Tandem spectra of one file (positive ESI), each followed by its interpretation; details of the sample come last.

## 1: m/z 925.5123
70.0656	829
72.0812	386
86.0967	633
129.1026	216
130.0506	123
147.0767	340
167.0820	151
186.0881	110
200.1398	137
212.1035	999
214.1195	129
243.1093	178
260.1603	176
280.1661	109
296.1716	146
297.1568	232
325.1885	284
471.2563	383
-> Ion formula probably C40H77N8O12S2+. Another ion of the same compound would help confirm this. tR 179 s.
Peak assignments: 70.0656: C4H8N+; 72.0812: C4H10N+; 86.0967: C5H12N+; 130.0506: C5H8NO3+; 147.0767: C5H11N2O3+; 186.0881: C7H12N3O3+; 200.1398: C9H18N3O2+; 212.1035: C9H14N3O3+; 214.1195: C9H16N3O3+; 243.1093: C9H15N4O4+; 260.1603: C11H22N3O4+; 280.1661: C14H22N3O3+

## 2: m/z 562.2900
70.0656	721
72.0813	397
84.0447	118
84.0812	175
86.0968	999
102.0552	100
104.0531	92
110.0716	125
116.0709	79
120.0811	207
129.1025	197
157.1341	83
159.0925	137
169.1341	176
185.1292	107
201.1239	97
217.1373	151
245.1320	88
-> Ion formula probably C24H44N5O8S+. This spectrum alone may not be enough to confirm it. tR 173 s.
Peak assignments: 70.0656: C4H8N+; 72.0813: C4H10N+; 84.0447: C4H6NO+; 84.0812: C5H10N+; 86.0968: C5H12N+; 102.0552: C4H8NO2+; 104.0531: C4H10NS+; 110.0716: C5H8N3+; 116.0709: C5H10NO2+; 120.0811: C8H10N+; 157.1341: C8H17N2O+; 159.0925: C10H11N2+; 169.1341: C9H17N2O+; 185.1292: C9H17N2O2+; 201.1239: C9H17N2O3+; 217.1373: C10H21N2OS+

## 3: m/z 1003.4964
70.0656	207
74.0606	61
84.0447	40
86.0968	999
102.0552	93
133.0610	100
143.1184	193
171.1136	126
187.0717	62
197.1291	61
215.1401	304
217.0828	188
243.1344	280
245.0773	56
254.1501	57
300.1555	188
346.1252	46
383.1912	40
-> Ion formula probably C42H71N10O18+. tR 177 s.
Peak assignments: 70.0656: C4H8N+; 74.0606: C3H8NO+; 84.0447: C4H6NO+; 86.0968: C5H12N+; 102.0552: C4H8NO2+; 133.0610: C4H9N2O3+; 143.1184: C7H15N2O+; 171.1136: C8H15N2O2+; 187.0717: C7H11N2O4+; 197.1291: C10H17N2O2+; 215.1401: C10H19N2O3+; 243.1344: C11H19N2O4+; 245.0773: C9H13N2O6+; 254.1501: C12H20N3O3+; 300.1555: C13H22N3O5+

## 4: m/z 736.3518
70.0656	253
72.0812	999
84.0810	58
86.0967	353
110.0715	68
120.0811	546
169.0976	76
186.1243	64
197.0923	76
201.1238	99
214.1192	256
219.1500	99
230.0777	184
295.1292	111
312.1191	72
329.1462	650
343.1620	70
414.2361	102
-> Likely formula C33H49N7O12 ([M+H]+, ion C33H50N7O12+). tR 178 s.
Peak assignments: 70.0656: C4H8N+; 72.0812: C4H10N+; 84.0810: C5H10N+; 86.0967: C5H12N+; 110.0715: C5H8N3+; 120.0811: C8H10N+; 169.0976: C8H13N2O2+; 186.1243: C8H16N3O2+; 197.0923: C9H13N2O3+; 201.1238: C9H17N2O3+; 214.1192: C9H16N3O3+; 219.1500: C13H19N2O+; 230.0777: C8H12N3O5+; 295.1292: C14H19N2O5+; 312.1191: C13H18N3O6+
Candidates for C33H49N7O12 [M+H]+, with the chance of each: CCC(C)C(NC(=O)C(CC(=O)O)NC(=O)C(CC(N)=O)NC(=O)C(N)C(C)C)C(=O)NC(Cc1ccccc1)C(=O)NC(CCC(=O)O)C(=O)O (in silico) 10%; other 90%

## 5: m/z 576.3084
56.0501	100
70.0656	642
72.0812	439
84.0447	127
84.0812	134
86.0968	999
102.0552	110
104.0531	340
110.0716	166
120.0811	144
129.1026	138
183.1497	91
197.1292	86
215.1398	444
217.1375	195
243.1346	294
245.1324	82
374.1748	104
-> Ion formula probably C25H46N5O8S+. tR 175 s.
Peak assignments: 56.0501: C3H6N+; 70.0656: C4H8N+; 72.0812: C4H10N+; 84.0447: C4H6NO+; 84.0812: C5H10N+; 86.0968: C5H12N+; 102.0552: C4H8NO2+; 104.0531: C4H10NS+; 110.0716: C5H8N3+; 120.0811: C8H10N+; 183.1497: C10H19N2O+; 197.1292: C10H17N2O2+; 215.1398: C10H19N2O3+; 217.1375: C10H21N2OS+; 243.1346: C11H19N2O4+; 374.1748: C16H28N3O5S+

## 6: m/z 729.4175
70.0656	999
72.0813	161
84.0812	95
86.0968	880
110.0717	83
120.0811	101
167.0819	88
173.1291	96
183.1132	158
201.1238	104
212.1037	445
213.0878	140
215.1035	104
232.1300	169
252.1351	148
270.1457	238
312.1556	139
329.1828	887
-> Ion formula probably C32H57N8O11+. tR 175 s.
Peak assignments: 70.0656: C4H8N+; 72.0813: C4H10N+; 84.0812: C5H10N+; 86.0968: C5H12N+; 110.0717: C5H8N3+; 120.0811: C8H10N+; 167.0819: C8H11N2O2+; 173.1291: C8H17N2O2+; 183.1132: C9H15N2O2+; 201.1238: C9H17N2O3+; 212.1037: C9H14N3O3+; 213.0878: C9H13N2O4+; 232.1300: C9H18N3O4+; 252.1351: C12H18N3O3+; 312.1556: C14H22N3O5+

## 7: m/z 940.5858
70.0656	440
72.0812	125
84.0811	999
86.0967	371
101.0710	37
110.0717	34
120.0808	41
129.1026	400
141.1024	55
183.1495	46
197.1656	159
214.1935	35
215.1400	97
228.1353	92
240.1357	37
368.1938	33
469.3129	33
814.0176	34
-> Likely formula C43H77N11O12 ([M+H]+, ion C43H78N11O12+). tR 178 s.
Peak assignments: 70.0656: C4H8N+; 72.0812: C4H10N+; 84.0811: C5H10N+; 86.0967: C5H12N+; 120.0808: C8H10N+; 141.1024: C7H13N2O+; 183.1495: C10H19N2O+; 197.1656: C11H21N2O+; 215.1400: C10H19N2O3+; 228.1353: C10H18N3O3+

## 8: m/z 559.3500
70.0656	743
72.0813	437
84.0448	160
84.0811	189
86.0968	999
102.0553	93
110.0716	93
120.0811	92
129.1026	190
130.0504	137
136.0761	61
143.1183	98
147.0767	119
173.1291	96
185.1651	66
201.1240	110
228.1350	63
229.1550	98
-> Fragments with one fitting formula: 173.1291 C8H17N2O2+, 147.0767 C5H11N2O3+, 143.1183 C7H15N2O+, 136.0761 C8H10NO+, 130.0504 C5H8NO3+, 120.0811 C8H10N+, 110.0716 C5H8N3+, 102.0553 C4H8NO2+, 86.0968 C5H12N+, 84.0811 C5H10N+, 84.0448 C4H6NO+, 72.0813 C4H10N+, 70.0656 C4H8N+. Commonly read as 86.0968 (leucine or isoleucine immonium), 84.0811 (lysine or pipecolate immonium), 84.0448 (glutamate or glutamine fragment), though other structures fit. Tentative formulas, best first: C30H47N4O6+, score 0.22. tR 173 s.

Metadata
Organism: Mus musculus
MS platform: Q Exactive
Sample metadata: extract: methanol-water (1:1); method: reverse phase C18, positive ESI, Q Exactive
Title: ABX 3D Mouse Plates 1-16
